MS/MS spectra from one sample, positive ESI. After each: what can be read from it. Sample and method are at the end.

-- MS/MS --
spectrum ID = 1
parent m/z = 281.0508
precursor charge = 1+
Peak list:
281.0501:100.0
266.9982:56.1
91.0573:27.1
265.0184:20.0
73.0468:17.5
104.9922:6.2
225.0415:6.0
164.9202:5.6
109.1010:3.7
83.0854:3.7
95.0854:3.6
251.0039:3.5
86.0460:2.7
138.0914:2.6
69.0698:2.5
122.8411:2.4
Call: Likely siloxane background ion. Eluted at 16.1 min.

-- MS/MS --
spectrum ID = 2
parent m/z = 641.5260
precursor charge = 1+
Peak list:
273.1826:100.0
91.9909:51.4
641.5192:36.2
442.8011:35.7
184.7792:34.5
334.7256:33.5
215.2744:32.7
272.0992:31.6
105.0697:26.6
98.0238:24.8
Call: Fragments with one fitting formula: 105.0697 C8H9+, 98.0238 C4H4NO2+. Eluted at 16.1 min.

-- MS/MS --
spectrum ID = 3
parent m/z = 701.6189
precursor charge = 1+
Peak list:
384.3249:100.0 = C26H42NO+
401.3513:45.6 = C26H45N2O+
105.0696:26.2 = C8H9+
117.0695:15.9 = C9H9+
355.2969:15.0
131.0854:14.3 = C10H11+
665.5948:9.2 = C44H77N2O2+ (2 H2O lost)
145.1010:8.6 = C11H13+
367.2999:5.2 = C26H39O+
201.1623:5.0
159.1165:4.5 = C12H15+
Call: Tentative composition C44H81N2O4+. Likely class: Fatty Acyls. Eluted at 16.1 min.
Ranked candidates for C44H80N2O4 [M+H]+: CCCCCCC(O)CCCCCCCCCCC(=O)NCc1cccc(CNC(=O)CCCCCCCCCCC(O)CCCCCC)c1, p=47%; none of these, p=53%

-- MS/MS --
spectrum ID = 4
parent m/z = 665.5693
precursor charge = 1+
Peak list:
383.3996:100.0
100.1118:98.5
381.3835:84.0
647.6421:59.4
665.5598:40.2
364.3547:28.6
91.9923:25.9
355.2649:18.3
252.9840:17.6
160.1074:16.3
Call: Fragments with one fitting formula: 160.1074 C6H14N3O2+, 100.1118 C6H14N+. Eluted at 16.0 min.

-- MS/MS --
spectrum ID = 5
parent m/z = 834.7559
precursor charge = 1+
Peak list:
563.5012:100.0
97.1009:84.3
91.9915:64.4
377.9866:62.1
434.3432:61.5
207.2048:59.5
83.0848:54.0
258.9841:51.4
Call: Tentative composition C52H100NO6+. This scan alone may not settle the call. Eluted at 15.9 min.

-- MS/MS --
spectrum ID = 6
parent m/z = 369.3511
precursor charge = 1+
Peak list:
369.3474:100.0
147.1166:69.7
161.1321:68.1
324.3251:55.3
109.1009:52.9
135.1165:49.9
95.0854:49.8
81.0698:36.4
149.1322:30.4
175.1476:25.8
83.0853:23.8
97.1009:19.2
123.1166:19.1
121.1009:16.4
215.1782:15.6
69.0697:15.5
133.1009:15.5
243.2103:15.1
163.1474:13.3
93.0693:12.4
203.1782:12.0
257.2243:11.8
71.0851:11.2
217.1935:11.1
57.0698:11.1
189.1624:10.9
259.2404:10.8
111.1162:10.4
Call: Fragments with one fitting formula: 163.1474 C12H19+, 161.1321 C12H17+, 149.1322 C11H17+, 147.1166 C11H15+, 135.1165 C10H15+, 133.1009 C10H13+, 123.1166 C9H15+, 121.1009 C9H13+, 111.1162 C8H15+, 109.1009 C8H13+, 97.1009 C7H13+, 95.0854 C7H11+, 93.0693 C7H9+, 83.0853 C6H11+, 81.0698 C6H9+, 71.0851 C5H11+, 69.0697 C5H9+, 57.0698 C4H9+. Eluted at 15.9 min.

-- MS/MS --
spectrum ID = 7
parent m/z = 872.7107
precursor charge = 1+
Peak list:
184.0732:100.0 = C5H15NO4P+
697.5300:6.3
86.0960:5.8 = C5H12N+
522.3822:5.0
475.4806:4.8
290.7000:4.7
95.0850:4.6 = C7H11+
335.2131:4.5
Call: C50H99NO8P+; most likely C50H98NO8P as [M+H]+. No structure assigned. Likely class: Glycerophospholipids. The spectrum may be mixed. Eluted at 16.0 min.

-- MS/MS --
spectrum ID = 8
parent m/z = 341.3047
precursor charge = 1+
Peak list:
341.3035:100.0 = C21H41O3+ precursor
57.0700:62.8 = C4H9+
299.0609:53.2
71.0854:52.1 = C5H11+
91.0573:37.6
73.0468:28.6
85.1009:26.1 = C6H13+
83.0854:25.2 = C6H11+
95.0855:24.8 = C7H11+
283.0697:24.2
57.0337:24.0 = C3H5O+
183.0623:22.7
296.2939:22.2
81.0697:20.3 = C6H9+
69.0698:18.3 = C5H9+
109.1010:17.5 = C8H13+
67.0540:15.9 = C5H7+
97.1011:15.9 = C7H13+
107.0849:15.1 = C8H11+
198.8443:14.2
76.0309:14.0 = C6H4+•
143.8303:13.2
271.9197:12.9
88.9823:11.9
Call: Tentatively the lipid MG 18:0 (C21H42O4, [M+H-H2O]+). Eluted at 16.1 min.

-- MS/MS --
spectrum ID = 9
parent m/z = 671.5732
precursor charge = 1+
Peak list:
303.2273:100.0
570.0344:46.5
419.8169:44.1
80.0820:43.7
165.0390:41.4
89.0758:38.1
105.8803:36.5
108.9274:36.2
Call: Ion formula C45H76NaO2+; adduct and structure open. This scan alone may not settle the call. Some main peaks are unassigned, so the spectrum may be mixed. Eluted at 16.0 min.

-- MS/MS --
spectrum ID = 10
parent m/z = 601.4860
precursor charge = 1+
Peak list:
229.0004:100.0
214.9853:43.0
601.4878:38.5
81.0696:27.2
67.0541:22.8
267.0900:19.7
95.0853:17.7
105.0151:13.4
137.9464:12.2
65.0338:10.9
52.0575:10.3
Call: Fragments with one fitting formula: 95.0853 C7H11+, 81.0696 C6H9+, 67.0541 C5H7+. Eluted at 16.0 min.

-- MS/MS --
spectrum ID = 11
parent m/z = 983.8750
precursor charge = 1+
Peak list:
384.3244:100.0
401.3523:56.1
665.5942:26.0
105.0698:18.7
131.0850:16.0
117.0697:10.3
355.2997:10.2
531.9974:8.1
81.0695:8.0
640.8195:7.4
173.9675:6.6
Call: Fragments with one fitting formula: 131.0850 C10H11+, 117.0697 C9H9+, 105.0698 C8H9+, 81.0695 C6H9+. Eluted at 16.0 min.

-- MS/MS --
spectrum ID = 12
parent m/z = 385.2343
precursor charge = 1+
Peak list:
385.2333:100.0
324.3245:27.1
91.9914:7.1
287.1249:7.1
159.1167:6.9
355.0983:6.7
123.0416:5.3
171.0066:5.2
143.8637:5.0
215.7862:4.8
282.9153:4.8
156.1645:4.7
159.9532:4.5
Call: Tentative composition C22H34NaO4+. This scan alone may not settle the call. Eluted at 16.0 min.

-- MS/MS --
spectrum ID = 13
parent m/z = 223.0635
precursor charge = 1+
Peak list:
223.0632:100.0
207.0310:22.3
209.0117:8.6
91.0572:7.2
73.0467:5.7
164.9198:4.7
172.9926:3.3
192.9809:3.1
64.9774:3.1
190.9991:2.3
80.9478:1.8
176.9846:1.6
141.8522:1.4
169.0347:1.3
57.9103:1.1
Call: Likely siloxane background ion. Eluted at 16.1 min.

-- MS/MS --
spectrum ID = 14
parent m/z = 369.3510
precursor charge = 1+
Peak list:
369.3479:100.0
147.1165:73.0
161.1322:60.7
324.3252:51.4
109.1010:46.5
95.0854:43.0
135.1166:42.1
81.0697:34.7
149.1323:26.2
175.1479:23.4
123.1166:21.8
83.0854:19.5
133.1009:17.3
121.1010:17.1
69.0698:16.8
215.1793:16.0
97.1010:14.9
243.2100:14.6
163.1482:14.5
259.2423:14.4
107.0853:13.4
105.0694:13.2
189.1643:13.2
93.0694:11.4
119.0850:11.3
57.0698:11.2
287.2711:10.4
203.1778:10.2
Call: Fragments with one fitting formula: 163.1482 C12H19+, 161.1322 C12H17+, 149.1323 C11H17+, 147.1165 C11H15+, 135.1166 C10H15+, 133.1009 C10H13+, 123.1166 C9H15+, 121.1010 C9H13+, 119.0850 C9H11+, 109.1010 C8H13+, 107.0853 C8H11+, 105.0694 C8H9+, 97.1010 C7H13+, 95.0854 C7H11+, 93.0694 C7H9+, 83.0854 C6H11+, 81.0697 C6H9+, 69.0698 C5H9+, 57.0698 C4H9+. Eluted at 16.0 min.

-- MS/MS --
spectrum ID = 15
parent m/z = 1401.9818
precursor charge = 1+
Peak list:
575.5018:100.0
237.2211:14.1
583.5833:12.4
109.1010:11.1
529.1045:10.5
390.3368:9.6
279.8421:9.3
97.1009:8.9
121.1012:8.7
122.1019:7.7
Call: Tentative composition C77H143O17P2+. This scan alone may not settle the call. Some main peaks are unassigned, so the spectrum may be mixed. Eluted at 16.0 min.

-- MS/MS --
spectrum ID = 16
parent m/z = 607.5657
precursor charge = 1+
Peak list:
57.0700:100.0 = C4H9+
71.0854:96.1 = C5H11+
85.1011:79.7 = C6H13+
95.0853:78.3 = C7H11+
607.5642:68.4 = C39H75O4+ precursor
91.9917:54.2
81.0698:52.8 = C6H9+
109.1006:47.9 = C8H13+
356.2982:33.2
505.5434:32.4
587.3540:30.3
123.1165:30.0 = C9H15+
352.2105:29.4
86.9407:24.7
88.9801:23.0
Call: Tentative composition C39H75O4+. Eluted at 15.9 min.

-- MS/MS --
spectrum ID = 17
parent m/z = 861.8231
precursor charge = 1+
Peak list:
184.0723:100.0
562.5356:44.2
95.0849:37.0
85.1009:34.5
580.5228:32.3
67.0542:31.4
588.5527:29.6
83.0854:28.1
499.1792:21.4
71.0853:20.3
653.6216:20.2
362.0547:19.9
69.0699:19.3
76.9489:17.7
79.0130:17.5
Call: Fragments with one fitting formula: 95.0849 C7H11+, 85.1009 C6H13+, 83.0854 C6H11+, 71.0853 C5H11+, 69.0699 C5H9+, 67.0542 C5H7+. Eluted at 16.0 min.

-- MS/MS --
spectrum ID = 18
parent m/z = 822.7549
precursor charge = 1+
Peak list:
549.4857:100.0 = C35H65O4+
95.0851:86.2 = C7H11+
315.1278:72.9
81.0700:72.3 = C6H9+
371.3438:70.1
Call: Tentative composition C51H100NO6+. Eluted at 16.0 min.

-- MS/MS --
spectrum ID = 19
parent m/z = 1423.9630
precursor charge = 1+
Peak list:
274.9681:100.0 = C3H10NaO9P2+
575.5020:87.9
256.9588:22.6 = C3H8NaO8P2+
1357.4360:8.5
1247.9840:8.2
1164.5010:7.8
894.7521:7.6
728.8497:7.4
304.7548:7.4
135.1163:7.3 = C10H15+
336.2109:7.3
331.6613:7.2
138.1712:6.7
456.4362:6.5
Call: Tentative composition C77H142NaO17P2+. This scan alone may not settle the call. Eluted at 16.0 min.

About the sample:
Sample origin: Homo sapiens
MS platform: Thermo Q Exactive Orbitrap
Run details: material: lung cancer cells; treatment: 13C3 serine tracer; method: reversed phase C18, positive mode; genotype: wild type; time: 24 hours; strain: A549
Title: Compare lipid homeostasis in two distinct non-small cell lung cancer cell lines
